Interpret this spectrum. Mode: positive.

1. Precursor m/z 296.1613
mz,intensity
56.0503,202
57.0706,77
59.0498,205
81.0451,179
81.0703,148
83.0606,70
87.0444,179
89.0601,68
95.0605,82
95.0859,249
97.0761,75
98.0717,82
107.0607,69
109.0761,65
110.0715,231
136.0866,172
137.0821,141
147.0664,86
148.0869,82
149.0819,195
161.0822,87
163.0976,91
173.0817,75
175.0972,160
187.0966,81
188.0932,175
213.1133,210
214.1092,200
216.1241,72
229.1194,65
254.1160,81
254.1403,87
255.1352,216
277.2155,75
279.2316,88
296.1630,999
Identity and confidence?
Neutral losses: C3H6 to 254.1160. By mass alone: 161.0822 C8H9N4+, 148.0869 C8H10N3+, 147.0664 C7H7N4+, 137.0821 C6H9N4+, 136.0866 C7H10N3+, 110.0715 C5H8N3+, 109.0761 C6H9N2+, 107.0607 C6H7N2+, 98.0717 C4H8N3+, 97.0761 C5H9N2+, 95.0859 C7H11+, 95.0605 C5H7N2+, 89.0601 C4H9O2+, 87.0444 C4H7O2+, 83.0606 C4H7N2+, 81.0703 C6H9+, 81.0451 C4H5N2+, 59.0498 C3H7O+, 57.0706 C4H9+. Possible markers: 110.0715 (histidine immonium), 89.0601 (polyethylene glycol unit). Formula: undetermined. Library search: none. RT = 658 s

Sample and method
Mass spectrometer: Q Exactive
Study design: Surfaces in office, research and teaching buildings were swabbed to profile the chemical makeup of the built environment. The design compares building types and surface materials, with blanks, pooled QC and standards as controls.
Sample: run type: standard; method: C18 positive ESI Q Exactive Plus
Title: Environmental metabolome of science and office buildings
Tags: built environment
Accession: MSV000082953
